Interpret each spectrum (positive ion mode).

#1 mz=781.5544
(89.058, 287) (97.065, 137)(C6H9O+) (102.066, 172) (111.078, 83) (113.058, 97)(C6H9O2+)
(121.100, 107)(C9H13+) (123.079, 120)(C8H11O+) (124.081, 196) (131.070, 94)(C6H11O3+) (133.085, 385)
(135.115, 82) (142.940, 87) (146.092, 283) (155.103, 138) (157.084, 114)(C8H13O3+)
(166.088, 182) (177.109, 315) (181.085, 94)(C10H13O3+) (183.062, 87) (215.179, 83)(C16H23+)
(309.254, 487)(C23H33+) (310.262, 95) (319.237, 84) (337.250, 176)(C24H33O+) (355.260, 983)(C24H35O2+)
(356.262, 155) (357.279, 226)(C24H37O2+) (373.271, 999)(C24H37O3+) (374.273, 280) (391.282, 382)(C24H39O4+)
(453.331, 174) (454.334, 145) (551.300, 705) (552.302, 457) (595.252, 86)
(779.394, 95)
-> Best ion formula, uncertain: C48H77O8+. A better scan would help confirm this. Estimated probability 0.74. Elutes at 6.2 min.

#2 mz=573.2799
(73.029, 30) (80.054, 43) (87.044, 39) (89.059, 158) (102.066, 56)
(123.040, 67)(C5H8NaO2+) (123.080, 42)(C8H11O+) (124.083, 37) (133.085, 210) (137.057, 43)(C6H10NaO2+)
(139.077, 28) (144.074, 43) (146.091, 34) (166.088, 38) (177.110, 147)
(181.084, 33) (188.101, 29) (195.094, 28) (197.079, 43) (209.076, 34)
(221.136, 47) (232.130, 32) (251.124, 38) (397.239, 51) (415.242, 39)
(453.332, 342)(C28H46NaO3+ (loss of C2O4S)) (454.338, 117) (455.343, 29) (475.314, 999)(C30H44NaO3+ (loss of H2O4S)) (476.318, 307)
(477.320, 48) (493.324, 609)(C30H46NaO4+ (loss of SO3)) (494.329, 222) (495.206, 57) (513.216, 61)
(551.305, 43)
-> C30H46NaO7S+; most likely C30H46O7S as [M+Na]+. No structure assigned. Estimated probability 0.85. Elutes at 6.2 min.

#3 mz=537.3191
(89.058, 117) (95.085, 69)(C7H11+) (97.065, 71)(C6H9O+) (121.101, 46)(C9H13+) (123.041, 77)(C5H8NaO2+)
(123.080, 48)(C8H11O+) (133.084, 92) (137.058, 68) (137.095, 50) (139.072, 61)(C6H12NaO2+)
(144.075, 56) (149.131, 54) (161.132, 48)(C12H17+) (163.070, 65) (169.082, 42)(C7H14NaO3+)
(175.111, 47)(C12H15O+) (175.147, 75) (177.088, 69)(C9H14NaO2+) (181.083, 124)(C8H14NaO3+) (189.160, 63)
(191.178, 127) (195.100, 46) (221.113, 57)(C11H18NaO3+) (222.059, 53) (223.093, 58)(C10H16NaO4+)
(235.129, 96)(C12H20NaO3+) (237.105, 58) (249.180, 42)(C14H26NaO2+) (251.123, 66)(C12H20NaO4+) (295.114, 55)
(295.147, 47) (303.231, 71) (439.352, 67) (535.248, 55) (535.297, 64)
(537.318, 999)(precursor)
-> Best ion formula, uncertain: C31H46NaO6+. This ion alone may not settle the call. Estimated probability 0.89. Elutes at 6.4 min.

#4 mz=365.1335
(91.056, 56)(C7H7+) (97.064, 38)(C6H9O+) (105.034, 58)(C7H5O+) (109.101, 36) (111.044, 31)(C6H7O2+)
(119.084, 41) (121.060, 29) (123.041, 40)(C5H8NaO2+) (123.079, 123) (123.119, 27)(C9H15+)
(133.102, 44)(C10H13+) (135.120, 34) (147.117, 39)(C11H15+) (149.097, 40)(C10H13O+) (157.098, 27)
(159.116, 56) (163.074, 23) (165.052, 56)(C7H10NaO3+) (167.068, 30)(C7H12NaO3+ (loss of C13H10O2)) (170.106, 38)
(177.093, 31) (179.067, 28)(C8H12NaO3+ (loss of C12H10O2)) (179.102, 28) (191.068, 41)(C9H12NaO3+ (loss of C11H10O2)) (193.124, 24)(C12H17O2+ (loss of C8H5NaO3))
(209.075, 44) (211.060, 28) (211.147, 31) (237.110, 24) (243.098, 41)(C13H16NaO3+ (loss of C7H6O2))
(283.242, 41) (307.144, 75) (309.162, 27) (363.179, 53) (363.249, 33)
(365.133, 999)(precursor)
-> Best ion formula, uncertain: C20H22NaO5+. A better scan would help confirm this. Estimated probability 0.69. Elutes at 7.1 min.

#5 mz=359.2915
(81.070, 212)(C6H9+) (93.070, 300)(C7H9+) (95.085, 444)(C7H11+) (105.033, 320)(C7H5O+) (107.084, 661)(C8H11+)
(109.100, 789)(C8H13+) (111.079, 160)(C7H11O+) (119.086, 276)(C9H11+) (121.100, 699)(C9H13+) (122.103, 161)
(123.079, 240)(C8H11O+) (123.117, 385)(C9H15+) (133.102, 369)(C10H13+) (135.081, 166)(C9H11O+) (135.117, 999)(C10H15+)
(147.113, 139) (149.131, 719)(C11H17+) (153.091, 158)(C9H13O2+) (159.116, 151)(C12H15+) (161.132, 197)(C12H17+ (loss of C12H22O2))
(163.074, 220)(C10H11O2+ (loss of C14H28)) (163.109, 139) (163.147, 445)(C12H19+ (loss of C12H20O2)) (173.133, 190)(C13H17+ (loss of C11H22O2)) (175.147, 144)(C13H19+ (loss of C11H20O2))
(177.129, 246)(C12H17O+ (loss of C12H22O)) (181.122, 240)(C11H17O2+ (loss of C13H22)) (189.162, 270)(C14H21+ (loss of C10H18O2)) (195.134, 205) (209.152, 191)(C13H21O2+ (loss of C11H18))
(217.193, 137)(C16H25+ (loss of C8H14O2)) (221.150, 137) (249.183, 217)(C16H25O2+ (loss of C8H14)) (263.199, 228)(C17H27O2+ (loss of C7H12)) (323.268, 135)
(359.293, 631)(precursor)
-> Best ion formula, uncertain: C24H39O2+. A better scan would help confirm this. Estimated probability 0.82. Elutes at 7.2 min.
Structure candidates for C24H40O3 [M+H-H2O]+, most likely first: Lithocholic acid, CC(CCC(=O)O)C1CCC2C3CCC4CC(O)CCC4(C)C3CCC12C, p=0.34; CC(CCC(=O)O)C1CCC2C3CCC4CCCC(O)C4(C)C3CCC12C, p=0.03; something else, p=0.63

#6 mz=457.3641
(95.087, 55)(C7H11+) (99.080, 60)(C6H11O+) (107.084, 83)(C8H11+) (109.101, 60)(C8H13+) (121.102, 66)(C9H13+)
(123.041, 96) (123.079, 88)(C8H11O+) (123.115, 61)(C9H15+) (135.115, 162)(C10H15+) (139.075, 55)(C8H11O2+)
(147.115, 62)(C11H15+) (149.095, 117)(C10H13O+) (149.130, 71) (151.077, 57)(C9H11O2+) (159.114, 67)
(163.110, 53)(C11H15O+) (165.090, 70)(C10H13O2+) (175.148, 61)(C13H19+) (181.081, 86) (189.162, 174)(C14H21+)
(195.100, 70)(C11H15O3+) (197.078, 72) (203.175, 68) (209.078, 105) (223.093, 55)
(231.173, 87)(C16H23O+) (237.106, 78) (249.186, 74)(C16H25O2+) (255.118, 62) (259.203, 55)(C18H27O+ (loss of C12H22O2))
(285.216, 60) (303.228, 213)(C20H31O2+ (loss of C10H18O)) (415.246, 55) (433.261, 55) (439.356, 93)(C30H47O2+ (loss of H2O))
(457.365, 999)(precursor)
-> Best ion formula, uncertain: C30H49O3+. Estimated probability 0.66. Elutes at 7.3 min.

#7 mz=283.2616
(67.055, 127)(C5H7+) (69.070, 494)(C5H9+) (71.086, 80)(C5H11+) (79.054, 410)(C6H7+) (81.070, 483)(C6H9+)
(83.049, 98)(C5H7O+) (83.086, 640)(C6H11+) (85.101, 77)(C6H13+ (loss of C12H22O2)) (91.055, 120)(C7H7+ (loss of C11H28O2)) (93.070, 862)(C7H9+ (loss of C11H26O2))
(95.085, 839)(C7H11+ (loss of C11H24O2)) (97.064, 534)(C6H9O+ (loss of C12H26O)) (97.101, 644)(C7H13+ (loss of C11H22O2)) (101.059, 76)(C5H9O2+ (loss of C13H26)) (105.068, 80)(C8H9+ (loss of C10H26O2))
(107.085, 907)(C8H11+ (loss of C10H24O2)) (108.088, 67) (109.101, 443)(C8H13+ (loss of C10H22O2)) (111.080, 350)(C7H11O+ (loss of C11H24O)) (111.116, 223)(C8H15+ (loss of C10H20O2))
(121.101, 999)(C9H13+ (loss of C9H22O2)) (122.105, 95) (123.116, 157)(C9H15+ (loss of C9H20O2)) (125.095, 303)(C8H13O+ (loss of C10H22O)) (135.116, 931)(C10H15+ (loss of C8H20O2))
(136.120, 104) (139.111, 300)(C9H15O+ (loss of C9H20O)) (149.132, 612)(C11H17+ (loss of C7H18O2)) (153.127, 217)(C10H17O+ (loss of C8H18O)) (163.148, 413)
(167.142, 153)(C11H19O+ (loss of C7H16O)) (177.163, 209) (181.157, 67)(C12H21O+ (loss of C6H14O)) (191.178, 133) (205.193, 74)(C15H25+ (loss of C3H10O2))
(247.239, 163)(C18H31+ (loss of 2 H2O))
-> C18H35O2+; most likely C18H34O2 as [M+H]+. No structure assigned. Likely class: Fatty Acyls. Estimated probability 0.86. Elutes at 7.6 min.

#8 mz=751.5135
(97.064, 7) (115.075, 7)(C6H11O2+) (123.041, 21) (123.080, 11)(C8H11O+) (137.057, 7)
(151.073, 6) (169.086, 7)(C9H13O3+) (177.085, 7) (177.111, 12)(C8H17O4+) (179.066, 8)
(181.083, 10) (193.084, 9) (195.099, 12) (197.078, 18) (209.076, 12)
(211.092, 6) (223.093, 11) (235.128, 8) (237.109, 13) (253.104, 6)
(255.118, 12) (267.119, 13) (271.114, 9) (277.136, 7) (279.118, 8)
(283.113, 7) (295.148, 6) (329.156, 13) (339.138, 6) (357.150, 7)
(381.185, 11) (393.219, 7) (403.191, 8) (749.402, 9) (749.490, 9)
(751.514, 999)(precursor)
-> Best ion formula, uncertain: C37H76NaO13+. This ion alone may not settle the call. Estimated probability 0.59. Elutes at 7.6 min.

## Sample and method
Species: Homo sapiens
MS platform: maXis
Preparation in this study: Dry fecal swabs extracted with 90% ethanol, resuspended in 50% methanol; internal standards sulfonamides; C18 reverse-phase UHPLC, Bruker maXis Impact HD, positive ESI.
Sample: method: C18 RP-UHPLC, positive ESI, Bruker maXis Impact HD; material: feces (swab extract); extract: 90% ethanol, resuspended in 50% methanol
Project: feeding study
